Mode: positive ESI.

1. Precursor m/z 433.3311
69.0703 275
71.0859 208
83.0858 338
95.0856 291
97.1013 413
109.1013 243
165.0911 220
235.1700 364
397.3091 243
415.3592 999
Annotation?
Composition C27H45O4+; not identified further. This scan alone may not settle the call. tR 7.0 min.
Peaks:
- 397.3091 = C27H41O2+ (2 H2O lost)
- 235.1700 = C15H23O2+ (C12H22O2 lost)
- 165.0911 = C10H13O2+
- 109.1013 = C8H13+
- 97.1013 = C7H13+
- 95.0856 = C7H11+
- 83.0858 = C6H11+
- 71.0859 = C5H11+
- 69.0703 = C5H9+

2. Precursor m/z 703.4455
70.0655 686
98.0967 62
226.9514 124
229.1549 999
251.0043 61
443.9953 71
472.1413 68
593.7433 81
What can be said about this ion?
Low-mass fragments fit 98.0967 C6H12N+, 70.0655 C4H8N+. Often a marker: 70.0655 (proline immonium); isomers are possible. No confident formula. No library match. tR 7.4 min.

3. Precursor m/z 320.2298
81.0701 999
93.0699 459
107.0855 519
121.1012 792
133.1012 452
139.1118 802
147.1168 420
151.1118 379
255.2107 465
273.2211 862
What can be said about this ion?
Composition C20H31O3+; not identified further. The selected precursor is its M+1 isotope peak. tR 5.6 min.

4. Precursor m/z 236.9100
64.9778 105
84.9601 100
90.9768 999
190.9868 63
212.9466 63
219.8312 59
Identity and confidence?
Reads as inorganic or metal-containing ion. tR 12.0 min.

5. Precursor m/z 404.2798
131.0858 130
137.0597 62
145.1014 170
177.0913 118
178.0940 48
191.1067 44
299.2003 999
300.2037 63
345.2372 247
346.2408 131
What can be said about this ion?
Ion formula probably C24H38NO4+. tR 7.0 min.
Peaks:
- 299.2003 = C20H27O2+ (C4H11NO2 lost)
- 191.1067 = C12H15O2+
- 177.0913 = C11H13O2+
- 145.1014 = C11H13+
- 137.0597 = C8H9O2+
- 131.0858 = C10H11+

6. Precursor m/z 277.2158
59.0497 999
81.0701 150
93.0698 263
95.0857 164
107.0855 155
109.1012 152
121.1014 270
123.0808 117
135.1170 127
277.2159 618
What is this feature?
Composition C18H29O2+; not identified further. This scan alone may not settle the call. tR 5.7 min.
Peaks:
- 277.2159 = C18H29O2+ precursor
- 135.1170 = C10H15+ (C8H14O2 lost)
- 123.0808 = C8H11O+ (C10H18O lost)
- 121.1014 = C9H13+ (C9H16O2 lost)
- 109.1012 = C8H13+ (C10H16O2 lost)
- 107.0855 = C8H11+ (C10H18O2 lost)
- 95.0857 = C7H11+ (C11H18O2 lost)
- 93.0698 = C7H9+ (C11H20O2 lost)
- 81.0701 = C6H9+ (C12H20O2 lost)
- 59.0497 = C3H7O+

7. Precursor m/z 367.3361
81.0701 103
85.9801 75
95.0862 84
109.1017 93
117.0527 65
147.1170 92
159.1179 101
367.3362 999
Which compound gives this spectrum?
Tentatively 25-Hydroxycholesterol, CC(CCCC(C)(C)O)C1CCC2C3CC=C4CC(O)CCC4(C)C3CCC12C or a related isomer (C27H46O2, [M+H-2H2O]+). tR 8.3 min.
Chance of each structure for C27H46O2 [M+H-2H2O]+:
- 25-Hydroxycholesterol, CC(CCCC(C)(C)O)C1CCC2C3CC=C4CC(O)CCC4(C)C3CCC12C 49%
- cholest-5-ene-3beta,24-diol, CC(C)C(O)CCC(C)C1CCC2C3CC=C4CC(O)CCC4(C)C3CCC12C 12%
- 20S-Hydroxycholesterol, CC(C)CCCC(C)(O)C1CCC2C3CC=C4CC(O)CCC4(C)C3CCC21C 4%
- something else 35%
Peaks:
- 367.3362 = C27H43+ precursor
- 159.1179 = C12H15+
- 147.1170 = C11H15+
- 109.1017 = C8H13+
- 95.0862 = C7H11+
- 81.0701 = C6H9+

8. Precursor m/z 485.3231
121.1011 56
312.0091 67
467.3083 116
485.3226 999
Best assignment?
Ion formula probably C28H46NaO5+. This ion alone may not settle the call. tR 6.1 min.

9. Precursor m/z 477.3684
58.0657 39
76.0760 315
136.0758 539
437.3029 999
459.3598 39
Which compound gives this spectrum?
Ion C28H49N2O4+, likely [M+H]+ of C28H48N2O4; structure open. Some main peaks are unassigned, so the spectrum may be mixed. tR 7.2 min.

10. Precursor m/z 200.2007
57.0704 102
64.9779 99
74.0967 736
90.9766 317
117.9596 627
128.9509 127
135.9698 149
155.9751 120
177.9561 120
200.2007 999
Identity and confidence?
Ion C12H26NO+, likely [M+H]+ of C12H25NO; structure open. tR 6.0 min.

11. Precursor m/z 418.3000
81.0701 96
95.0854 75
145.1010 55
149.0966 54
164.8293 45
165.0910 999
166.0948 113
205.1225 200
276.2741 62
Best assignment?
Low-mass fragments fit 149.0966 C10H13O+, 145.1010 C11H13+, 95.0854 C7H11+, 81.0701 C6H9+. No confident formula. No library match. tR 5.9 min.

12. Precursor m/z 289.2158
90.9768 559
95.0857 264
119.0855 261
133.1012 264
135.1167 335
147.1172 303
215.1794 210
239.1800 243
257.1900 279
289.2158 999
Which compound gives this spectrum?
Composition C19H29O2+; not identified further. tR 6.1 min.
Peaks:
- 289.2158 = C19H29O2+ precursor
- 257.1900 = C18H25O+ (CH4O lost)
- 239.1800 = C18H23+ (CH6O2 lost)
- 215.1794 = C16H23+ (C3H6O2 lost)
- 147.1172 = C11H15+ (C8H14O2 lost)
- 135.1167 = C10H15+ (C9H14O2 lost)
- 133.1012 = C10H13+ (C9H16O2 lost)
- 119.0855 = C9H11+ (C10H18O2 lost)
- 95.0857 = C7H11+ (C12H18O2 lost)

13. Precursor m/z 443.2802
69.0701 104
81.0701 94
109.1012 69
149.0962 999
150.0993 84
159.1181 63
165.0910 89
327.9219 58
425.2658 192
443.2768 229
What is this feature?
Low-mass fragments fit 149.0962 C10H13O+, 109.1012 C8H13+, 81.0701 C6H9+, 69.0701 C5H9+. No confident formula. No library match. tR 6.5 min.

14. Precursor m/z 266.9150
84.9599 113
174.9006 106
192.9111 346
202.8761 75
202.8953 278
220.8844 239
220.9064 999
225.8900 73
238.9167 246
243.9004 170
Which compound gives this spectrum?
Reads as inorganic or metal-containing ion. tR 12.1 min.

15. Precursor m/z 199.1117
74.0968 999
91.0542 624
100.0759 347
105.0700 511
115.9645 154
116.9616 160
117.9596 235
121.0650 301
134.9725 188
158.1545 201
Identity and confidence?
Composition C14H15O+; not identified further. Some main peaks are unassigned, so the spectrum may be mixed. tR 5.5 min.

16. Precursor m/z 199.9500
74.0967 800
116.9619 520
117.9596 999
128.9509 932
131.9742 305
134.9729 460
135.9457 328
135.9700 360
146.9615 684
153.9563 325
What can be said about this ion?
Reads as inorganic or metal-containing ion. tR 12.1 min.

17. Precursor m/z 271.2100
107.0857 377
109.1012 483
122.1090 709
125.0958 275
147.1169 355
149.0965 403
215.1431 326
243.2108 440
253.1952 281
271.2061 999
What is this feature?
Low-mass fragments fit 125.0958 C8H13O+, 109.1012 C8H13+. No confident formula. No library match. tR 6.3 min.

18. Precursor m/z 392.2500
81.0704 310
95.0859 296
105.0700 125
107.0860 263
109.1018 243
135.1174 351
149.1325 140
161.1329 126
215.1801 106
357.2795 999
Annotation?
Low-mass fragments fit 161.1329 C12H17+, 149.1325 C11H17+, 135.1174 C10H15+, 109.1018 C8H13+, 107.0860 C8H11+, 105.0700 C8H9+, 95.0859 C7H11+, 81.0704 C6H9+. No confident formula. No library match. tR 5.7 min.

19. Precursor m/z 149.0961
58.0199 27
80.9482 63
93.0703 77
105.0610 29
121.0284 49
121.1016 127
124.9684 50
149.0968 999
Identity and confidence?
Composition C10H13O+; not identified further. This scan alone may not settle the call. tR 8.4 min.

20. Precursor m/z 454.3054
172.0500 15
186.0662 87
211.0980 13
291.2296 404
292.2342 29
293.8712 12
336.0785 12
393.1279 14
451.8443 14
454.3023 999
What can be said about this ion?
Formula candidates: C27H40N3O3+ 0.09. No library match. tR 8.6 min.

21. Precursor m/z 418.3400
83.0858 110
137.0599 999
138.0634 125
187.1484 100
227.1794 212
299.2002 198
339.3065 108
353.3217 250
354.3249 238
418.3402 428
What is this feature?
Neutral losses: CH2O2 + H2O to 354.3249. Low-mass fragments fit 83.0858 C6H11+. No confident formula. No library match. tR 7.2 min.

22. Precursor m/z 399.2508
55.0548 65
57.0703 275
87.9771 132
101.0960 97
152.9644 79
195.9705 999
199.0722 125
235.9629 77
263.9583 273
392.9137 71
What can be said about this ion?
Composition C18H40O7P+; not identified further. Some main peaks are unassigned, so the spectrum may be mixed. tR 11.5 min.

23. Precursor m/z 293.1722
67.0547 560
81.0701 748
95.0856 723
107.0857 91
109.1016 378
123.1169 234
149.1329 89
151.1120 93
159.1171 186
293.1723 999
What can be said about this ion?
Ion formula probably C15H26NaO4+. This spectrum alone may not be enough to confirm it. tR 5.8 min.
Peaks:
- 293.1723 = C15H26NaO4+ precursor
- 159.1171 = C12H15+ (C3H11NaO4 lost)
- 151.1120 = C10H15O+ (C5H11NaO3 lost)
- 149.1329 = C11H17+ (C4H9NaO4 lost)
- 123.1169 = C9H15+ (C6H11NaO4 lost)
- 109.1016 = C8H13+ (C7H13NaO4 lost)
- 107.0857 = C8H11+ (C7H15NaO4 lost)
- 95.0856 = C7H11+ (C8H15NaO4 lost)
- 81.0701 = C6H9+
- 67.0547 = C5H7+

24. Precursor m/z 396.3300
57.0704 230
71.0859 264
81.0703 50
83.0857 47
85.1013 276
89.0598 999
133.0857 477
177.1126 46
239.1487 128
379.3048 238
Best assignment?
Tentatively 2-[2-[2-[2-(2-decoxyethoxy)ethoxy]ethoxy]ethoxy]ethanol, CCCCCCCCCCOCCOCCOCCOCCOCCO or a related isomer (C20H42O6, [M+NH4]+). tR 6.3 min.
Chance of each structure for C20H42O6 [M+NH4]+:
- 2-[2-[2-[2-(2-decoxyethoxy)ethoxy]ethoxy]ethoxy]ethanol, CCCCCCCCCCOCCOCCOCCOCCOCCO 52%
- CCCCC(C)CCCCOCCOCCOCCOCCOCCO 6%
- CCCCCCC(C)CCOCCOCCOCCOCCOCCO 5%
- CC(C)CCCCCCCOCCOCCOCCOCCOCCO 4%
- CCCCCC(C)CCCOCCOCCOCCOCCOCCO 4%
- something else 29%
Peaks:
- 379.3048 = C20H43O6+ (NH3 lost)
- 239.1487 = C10H23O6+ (C10H23N lost)
- 177.1126 = C8H17O4+
- 133.0857 = C6H13O3+
- 89.0598 = C4H9O2+
- 85.1013 = C6H13+
- 83.0857 = C6H11+
- 81.0703 = C6H9+
- 71.0859 = C5H11+
- 57.0704 = C4H9+

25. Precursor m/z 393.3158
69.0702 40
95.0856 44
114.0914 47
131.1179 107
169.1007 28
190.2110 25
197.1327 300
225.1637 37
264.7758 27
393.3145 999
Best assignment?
Low-mass fragments fit 169.1007 C13H13+, 131.1179 C6H15N2O+, 114.0914 C6H12NO+, 95.0856 C7H11+, 69.0702 C5H9+. No confident formula. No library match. tR 7.0 min.

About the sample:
Sample origin: Rattus norvegicus
Acquired on: Q Exactive
Preparation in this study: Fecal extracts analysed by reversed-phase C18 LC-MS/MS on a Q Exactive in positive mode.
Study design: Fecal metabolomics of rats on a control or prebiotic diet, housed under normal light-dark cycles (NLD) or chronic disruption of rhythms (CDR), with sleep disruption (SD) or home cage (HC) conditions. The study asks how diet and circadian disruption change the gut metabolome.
Material: feces
Setting: normal light-dark cycle
Treatment: prebiotic diet
Data set: ONR Primary - Rat - fecal
